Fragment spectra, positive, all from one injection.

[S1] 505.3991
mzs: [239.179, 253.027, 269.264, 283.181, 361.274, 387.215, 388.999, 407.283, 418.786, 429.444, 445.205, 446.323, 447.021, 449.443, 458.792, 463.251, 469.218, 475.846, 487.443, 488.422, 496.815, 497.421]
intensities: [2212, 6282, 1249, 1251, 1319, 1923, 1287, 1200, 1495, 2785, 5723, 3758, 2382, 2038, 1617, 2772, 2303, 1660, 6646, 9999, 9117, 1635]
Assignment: Tentative composition C30H53N2O4+. A better scan would help confirm this. Eluted at 24.8 min.

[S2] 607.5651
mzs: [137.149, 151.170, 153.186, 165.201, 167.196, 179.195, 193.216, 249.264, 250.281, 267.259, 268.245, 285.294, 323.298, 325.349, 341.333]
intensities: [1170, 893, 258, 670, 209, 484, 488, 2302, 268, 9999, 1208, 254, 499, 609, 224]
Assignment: Tentative composition C39H75O4+. A better scan would help confirm this. Eluted at 24.9 min.

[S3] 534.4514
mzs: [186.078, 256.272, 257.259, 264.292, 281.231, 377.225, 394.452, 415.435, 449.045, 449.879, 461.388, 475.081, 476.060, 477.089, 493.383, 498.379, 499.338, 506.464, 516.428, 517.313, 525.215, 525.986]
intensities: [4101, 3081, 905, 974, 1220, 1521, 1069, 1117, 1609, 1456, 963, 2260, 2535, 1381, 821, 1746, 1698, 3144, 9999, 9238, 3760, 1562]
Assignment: Tentative composition C33H60NO4+. A better scan would help confirm this. Eluted at 25.7 min.

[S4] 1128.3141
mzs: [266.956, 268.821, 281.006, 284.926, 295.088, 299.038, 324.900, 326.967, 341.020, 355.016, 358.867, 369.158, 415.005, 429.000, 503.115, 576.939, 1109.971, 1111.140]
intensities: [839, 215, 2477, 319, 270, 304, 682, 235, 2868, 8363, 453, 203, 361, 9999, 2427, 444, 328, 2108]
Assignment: Likely siloxane background ion. A better scan would help confirm this. Estimated probability 0.93. Eluted at 25.5 min.

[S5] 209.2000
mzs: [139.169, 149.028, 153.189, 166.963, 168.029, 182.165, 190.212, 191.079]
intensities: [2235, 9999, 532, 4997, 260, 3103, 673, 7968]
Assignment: Likely siloxane background ion. A better scan would help confirm this. Estimated probability 0.93. Eluted at 25.6 min.

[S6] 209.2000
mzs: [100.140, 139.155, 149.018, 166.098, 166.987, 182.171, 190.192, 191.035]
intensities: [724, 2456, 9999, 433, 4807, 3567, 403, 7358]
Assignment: Likely siloxane background ion. A better scan would help confirm this. Estimated probability 0.93. Eluted at 24.7 min.

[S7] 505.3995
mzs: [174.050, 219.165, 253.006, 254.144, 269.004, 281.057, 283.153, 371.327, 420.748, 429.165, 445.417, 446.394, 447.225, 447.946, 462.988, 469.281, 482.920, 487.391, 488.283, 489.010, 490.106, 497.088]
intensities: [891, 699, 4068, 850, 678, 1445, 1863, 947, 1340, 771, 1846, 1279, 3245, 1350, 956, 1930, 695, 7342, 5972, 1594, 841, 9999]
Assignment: Tentative composition C30H53N2O4+. A better scan would help confirm this. Eluted at 24.6 min.

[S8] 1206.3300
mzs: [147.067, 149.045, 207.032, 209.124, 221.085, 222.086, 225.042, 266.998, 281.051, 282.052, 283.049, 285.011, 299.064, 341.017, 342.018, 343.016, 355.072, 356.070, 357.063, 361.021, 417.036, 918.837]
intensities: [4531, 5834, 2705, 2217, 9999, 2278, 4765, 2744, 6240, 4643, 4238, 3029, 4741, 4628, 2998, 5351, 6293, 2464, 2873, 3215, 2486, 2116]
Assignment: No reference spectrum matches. No formula scored well. Low-mass fragments fit 149.045 C5H9O5+, 147.067 C7H7N4+. Eluted at 25.8 min.

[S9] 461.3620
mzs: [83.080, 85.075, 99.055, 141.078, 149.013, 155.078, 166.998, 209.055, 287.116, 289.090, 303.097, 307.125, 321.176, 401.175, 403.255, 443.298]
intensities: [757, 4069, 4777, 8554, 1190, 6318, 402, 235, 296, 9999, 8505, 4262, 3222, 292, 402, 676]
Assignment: The ion is C29H49O4+. A better scan would help confirm this. Some main peaks are unassigned, so the spectrum may be mixed. Eluted at 25.6 min.

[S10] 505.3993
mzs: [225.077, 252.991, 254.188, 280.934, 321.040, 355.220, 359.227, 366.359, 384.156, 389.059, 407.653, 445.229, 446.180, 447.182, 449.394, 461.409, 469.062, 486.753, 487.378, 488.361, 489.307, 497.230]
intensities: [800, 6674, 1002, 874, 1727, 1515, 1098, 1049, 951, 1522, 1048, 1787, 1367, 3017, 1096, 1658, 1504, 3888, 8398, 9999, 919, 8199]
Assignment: Tentative composition C30H53N2O4+. A better scan would help confirm this. Eluted at 25.2 min.

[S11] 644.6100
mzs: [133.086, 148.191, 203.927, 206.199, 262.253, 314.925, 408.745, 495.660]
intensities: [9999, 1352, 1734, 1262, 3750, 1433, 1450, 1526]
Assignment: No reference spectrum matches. Ranked ion formulas (unconfirmed): C39H83NO3P+ 0.12. Low-mass fragments fit 133.086 C6H13O3+. Eluted at 25.0 min.

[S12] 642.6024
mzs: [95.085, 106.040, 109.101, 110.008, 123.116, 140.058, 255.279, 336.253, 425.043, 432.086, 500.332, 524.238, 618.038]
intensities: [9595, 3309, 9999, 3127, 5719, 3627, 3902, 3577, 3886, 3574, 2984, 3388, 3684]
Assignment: The ion is C39H80NO5+. Eluted at 25.0 min.

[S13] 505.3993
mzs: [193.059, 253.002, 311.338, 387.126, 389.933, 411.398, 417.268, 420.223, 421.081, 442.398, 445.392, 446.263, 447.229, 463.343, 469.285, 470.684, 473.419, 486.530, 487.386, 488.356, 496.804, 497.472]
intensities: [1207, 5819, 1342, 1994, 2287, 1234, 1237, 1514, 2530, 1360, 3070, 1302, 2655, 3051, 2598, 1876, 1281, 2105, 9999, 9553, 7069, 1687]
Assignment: Tentative composition C30H53N2O4+. A better scan would help confirm this. Eluted at 25.3 min.

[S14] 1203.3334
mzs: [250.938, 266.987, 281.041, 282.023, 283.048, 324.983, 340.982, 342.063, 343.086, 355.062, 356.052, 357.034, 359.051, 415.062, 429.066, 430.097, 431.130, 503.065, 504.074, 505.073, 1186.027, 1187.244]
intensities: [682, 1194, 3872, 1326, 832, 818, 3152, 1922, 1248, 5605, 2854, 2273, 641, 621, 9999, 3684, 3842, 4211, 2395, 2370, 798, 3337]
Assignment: Likely siloxane background ion. A better scan would help confirm this. Estimated probability 0.93. Eluted at 25.8 min.

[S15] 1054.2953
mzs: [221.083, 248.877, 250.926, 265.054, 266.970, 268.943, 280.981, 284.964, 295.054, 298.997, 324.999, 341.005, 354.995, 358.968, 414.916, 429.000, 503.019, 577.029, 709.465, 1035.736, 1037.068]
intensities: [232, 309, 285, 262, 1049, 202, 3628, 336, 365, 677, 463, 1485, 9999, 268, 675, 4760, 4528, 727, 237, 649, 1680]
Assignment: Likely siloxane background ion. A better scan would help confirm this. Estimated probability 0.93. Eluted at 25.1 min.

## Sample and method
Acquired on: LTQ Velos ETD
Method: lipidomics LC-MS/MS positive mode
Run type: pooled QC
Project: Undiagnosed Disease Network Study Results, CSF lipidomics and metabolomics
Keywords: metabolomics, lipidomics, rare disease, undiagnosed diseases, cerebrospinal fluid
